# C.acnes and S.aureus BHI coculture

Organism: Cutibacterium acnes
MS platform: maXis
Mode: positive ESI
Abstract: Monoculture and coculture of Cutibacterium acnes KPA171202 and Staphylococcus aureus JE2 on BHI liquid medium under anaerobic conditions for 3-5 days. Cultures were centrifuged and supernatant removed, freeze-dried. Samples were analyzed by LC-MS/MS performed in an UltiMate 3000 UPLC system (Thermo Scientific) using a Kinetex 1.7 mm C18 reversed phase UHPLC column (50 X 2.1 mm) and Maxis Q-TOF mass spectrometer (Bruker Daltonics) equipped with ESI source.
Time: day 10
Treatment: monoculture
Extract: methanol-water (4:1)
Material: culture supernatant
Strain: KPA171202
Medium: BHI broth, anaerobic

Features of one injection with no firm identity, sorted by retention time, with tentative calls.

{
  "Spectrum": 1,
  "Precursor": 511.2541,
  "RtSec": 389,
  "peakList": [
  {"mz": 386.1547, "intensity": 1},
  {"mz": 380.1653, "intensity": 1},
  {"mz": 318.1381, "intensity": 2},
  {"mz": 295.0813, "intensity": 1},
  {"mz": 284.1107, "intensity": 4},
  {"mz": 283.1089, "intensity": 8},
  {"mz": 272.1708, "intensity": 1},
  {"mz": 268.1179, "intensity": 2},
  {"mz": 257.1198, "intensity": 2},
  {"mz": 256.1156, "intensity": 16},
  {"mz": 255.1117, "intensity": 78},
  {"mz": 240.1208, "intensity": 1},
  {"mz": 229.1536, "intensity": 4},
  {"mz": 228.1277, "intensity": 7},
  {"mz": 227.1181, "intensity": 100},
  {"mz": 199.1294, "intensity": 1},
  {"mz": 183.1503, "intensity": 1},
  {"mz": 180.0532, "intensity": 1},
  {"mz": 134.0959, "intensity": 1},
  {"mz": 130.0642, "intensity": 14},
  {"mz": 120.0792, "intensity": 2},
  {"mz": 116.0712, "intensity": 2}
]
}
C27H35N4O6+; most likely C27H34N4O6 as [M+H]+. No structure assigned.

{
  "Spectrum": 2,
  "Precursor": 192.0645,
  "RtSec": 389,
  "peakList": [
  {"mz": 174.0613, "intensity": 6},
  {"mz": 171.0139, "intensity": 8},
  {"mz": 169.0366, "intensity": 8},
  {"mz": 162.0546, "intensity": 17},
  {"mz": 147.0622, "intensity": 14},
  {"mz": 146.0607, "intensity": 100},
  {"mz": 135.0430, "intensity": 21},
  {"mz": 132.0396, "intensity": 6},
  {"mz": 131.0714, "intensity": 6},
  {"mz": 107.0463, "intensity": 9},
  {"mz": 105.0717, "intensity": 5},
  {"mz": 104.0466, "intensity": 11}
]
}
Ion formula C10H10NO3+; adduct and structure open. This scan alone may not settle the call.

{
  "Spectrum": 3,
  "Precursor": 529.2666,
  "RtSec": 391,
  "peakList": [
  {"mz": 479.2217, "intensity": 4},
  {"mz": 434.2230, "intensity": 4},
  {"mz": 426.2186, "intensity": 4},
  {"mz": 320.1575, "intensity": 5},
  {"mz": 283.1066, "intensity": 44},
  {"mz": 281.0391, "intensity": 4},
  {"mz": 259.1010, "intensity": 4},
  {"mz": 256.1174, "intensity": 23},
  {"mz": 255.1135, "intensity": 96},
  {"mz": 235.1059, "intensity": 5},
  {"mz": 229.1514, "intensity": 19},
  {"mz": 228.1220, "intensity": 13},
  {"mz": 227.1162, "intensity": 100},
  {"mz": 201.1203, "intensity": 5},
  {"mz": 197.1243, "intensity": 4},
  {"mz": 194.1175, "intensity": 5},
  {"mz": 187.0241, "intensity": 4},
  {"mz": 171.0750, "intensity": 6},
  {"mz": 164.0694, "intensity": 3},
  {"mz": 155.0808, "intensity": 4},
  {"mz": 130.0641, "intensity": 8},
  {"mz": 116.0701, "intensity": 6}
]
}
Small ions: 171.0750 C7H11N2O3+, 130.0641 C9H8N+, 116.0701 C5H10NO2+.

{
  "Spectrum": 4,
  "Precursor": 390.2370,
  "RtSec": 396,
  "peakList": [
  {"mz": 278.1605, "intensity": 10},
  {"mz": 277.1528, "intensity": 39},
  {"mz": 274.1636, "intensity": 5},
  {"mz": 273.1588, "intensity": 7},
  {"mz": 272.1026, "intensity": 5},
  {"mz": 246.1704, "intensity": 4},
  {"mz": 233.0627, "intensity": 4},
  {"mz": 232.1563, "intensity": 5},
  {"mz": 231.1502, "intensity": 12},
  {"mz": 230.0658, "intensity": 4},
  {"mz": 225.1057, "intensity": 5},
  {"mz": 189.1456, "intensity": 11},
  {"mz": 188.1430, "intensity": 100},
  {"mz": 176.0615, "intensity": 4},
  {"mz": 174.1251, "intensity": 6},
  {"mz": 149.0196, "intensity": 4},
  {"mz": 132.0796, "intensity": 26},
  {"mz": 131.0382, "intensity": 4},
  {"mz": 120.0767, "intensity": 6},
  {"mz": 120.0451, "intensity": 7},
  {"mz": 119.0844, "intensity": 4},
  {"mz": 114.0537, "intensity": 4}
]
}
Ion formula probably C21H32N3O4+.
Annotated peaks: 114.0537 = C5H8NO2+ | 120.0767 = C3H10N3O2+ | 132.0796 = C9H10N+ | 188.1430 = C13H18N+ | 273.1588 = C16H21N2O2+ | 277.1528 = C15H21N2O3+ | 278.1605 = C15H22N2O3+•

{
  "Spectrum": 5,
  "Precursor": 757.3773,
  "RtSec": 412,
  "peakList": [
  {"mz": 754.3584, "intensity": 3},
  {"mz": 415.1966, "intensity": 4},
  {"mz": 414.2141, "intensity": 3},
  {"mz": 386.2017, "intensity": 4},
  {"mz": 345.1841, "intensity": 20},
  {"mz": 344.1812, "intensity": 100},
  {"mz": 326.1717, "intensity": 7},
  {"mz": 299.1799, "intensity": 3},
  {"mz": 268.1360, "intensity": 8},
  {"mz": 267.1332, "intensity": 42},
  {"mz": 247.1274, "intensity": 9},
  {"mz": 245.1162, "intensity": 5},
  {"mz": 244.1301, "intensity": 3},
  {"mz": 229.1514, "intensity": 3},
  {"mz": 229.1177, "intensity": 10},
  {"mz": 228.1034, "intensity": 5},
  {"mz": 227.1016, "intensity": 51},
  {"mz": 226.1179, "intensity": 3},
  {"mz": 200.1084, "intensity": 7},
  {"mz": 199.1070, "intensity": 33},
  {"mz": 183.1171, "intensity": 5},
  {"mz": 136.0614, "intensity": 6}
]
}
Ion formula probably C37H53N6O11+.
Annotated peaks: 136.0614 = C5H6N5+ | 199.1070 = C9H15N2O3+ | 227.1016 = C10H15N2O4+ | 245.1162 = C15H17O3+ | 247.1274 = C10H19N2O5+

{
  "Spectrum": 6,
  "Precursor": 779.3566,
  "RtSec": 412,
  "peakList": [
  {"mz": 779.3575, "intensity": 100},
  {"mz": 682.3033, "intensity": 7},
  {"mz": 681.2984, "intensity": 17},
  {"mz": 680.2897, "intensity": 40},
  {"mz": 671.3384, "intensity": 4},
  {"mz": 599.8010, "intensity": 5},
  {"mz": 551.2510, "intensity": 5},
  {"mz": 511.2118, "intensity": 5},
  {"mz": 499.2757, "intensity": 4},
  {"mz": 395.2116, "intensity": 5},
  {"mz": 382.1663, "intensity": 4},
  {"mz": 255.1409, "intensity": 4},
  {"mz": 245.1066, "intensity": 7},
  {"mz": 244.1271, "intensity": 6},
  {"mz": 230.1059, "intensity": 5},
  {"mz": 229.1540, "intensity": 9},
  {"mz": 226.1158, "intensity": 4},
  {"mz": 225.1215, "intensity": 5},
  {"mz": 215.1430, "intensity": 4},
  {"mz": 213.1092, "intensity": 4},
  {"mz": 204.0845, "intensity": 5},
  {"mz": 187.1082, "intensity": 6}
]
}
Ion formula probably C37H52N6NaO11+. This ion alone may not settle the call.
Annotated peaks: 187.1082 = C11H16NaO+ | 204.0845 = C7H11N5NaO+ | 215.1430 = C15H19O+ | 225.1215 = C11H17N2O3+ | 226.1158 = C8H17N3NaO3+ | 229.1540 = C11H21N2O3+ | 245.1066 = C17H13N2+ | 779.3575 = C37H52N6NaO11+ precursor

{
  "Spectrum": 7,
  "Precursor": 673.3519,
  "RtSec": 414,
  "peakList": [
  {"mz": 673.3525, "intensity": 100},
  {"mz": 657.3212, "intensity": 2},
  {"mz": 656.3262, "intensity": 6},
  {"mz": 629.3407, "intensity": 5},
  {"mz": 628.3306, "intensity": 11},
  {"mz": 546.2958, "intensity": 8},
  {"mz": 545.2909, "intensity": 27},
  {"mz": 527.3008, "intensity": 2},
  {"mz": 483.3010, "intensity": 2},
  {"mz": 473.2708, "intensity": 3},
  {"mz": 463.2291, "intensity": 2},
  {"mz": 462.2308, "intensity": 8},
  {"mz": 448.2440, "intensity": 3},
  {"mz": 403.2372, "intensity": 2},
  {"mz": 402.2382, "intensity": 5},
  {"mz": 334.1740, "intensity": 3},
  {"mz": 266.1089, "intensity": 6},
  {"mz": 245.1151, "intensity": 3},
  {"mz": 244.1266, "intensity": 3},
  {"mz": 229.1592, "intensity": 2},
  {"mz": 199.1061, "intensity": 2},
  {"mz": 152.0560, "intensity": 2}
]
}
C31H50N6NaO9+; most likely C31H50N6O9 as [M+Na]+. No structure assigned.
Annotated peaks: 152.0560 = C5H6N5O+ | 199.1061 = C9H15N2O3+ | 334.1740 = C17H24N3O4+ | 527.3008 = C23H44N4NaO8+ | 628.3306 = C30H47N5NaO8+ (loss of CH3NO) | 656.3262 = C31H47N5NaO9+ (loss of NH3) | 657.3212 = C30H46N6NaO9+ (loss of CH4) | 673.3525 = C31H50N6NaO9+ precursor

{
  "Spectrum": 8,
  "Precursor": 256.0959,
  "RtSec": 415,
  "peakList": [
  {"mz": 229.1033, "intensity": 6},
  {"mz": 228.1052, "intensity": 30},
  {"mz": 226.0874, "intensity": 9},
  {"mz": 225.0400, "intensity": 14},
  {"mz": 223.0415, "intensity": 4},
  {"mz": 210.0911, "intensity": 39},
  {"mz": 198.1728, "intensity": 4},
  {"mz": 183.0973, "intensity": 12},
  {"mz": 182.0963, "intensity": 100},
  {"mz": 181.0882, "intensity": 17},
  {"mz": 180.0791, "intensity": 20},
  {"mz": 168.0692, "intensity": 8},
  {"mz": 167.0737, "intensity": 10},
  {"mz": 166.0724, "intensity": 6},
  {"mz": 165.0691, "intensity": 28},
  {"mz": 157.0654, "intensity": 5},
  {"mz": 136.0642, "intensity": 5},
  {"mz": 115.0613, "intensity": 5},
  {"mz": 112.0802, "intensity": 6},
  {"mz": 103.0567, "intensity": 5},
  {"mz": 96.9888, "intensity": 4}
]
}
Ion formula probably C15H14NO3+. This scan alone may not settle the call.
Annotated peaks: 165.0691 = C13H9+ (loss of C2H5NO3) | 180.0791 = C13H10N+ (loss of C2H4O3) | 181.0882 = C13H11N+• | 182.0963 = C13H12N+ (loss of C2H2O3) | 210.0911 = C14H12NO+ (loss of CH2O2)
Structure candidates for C15H13NO3 [M+H]+, most likely first: O=Cc1ccc2n1C(Cc1ccccc1)C(=O)OC2, p=25% | not listed, p=75%
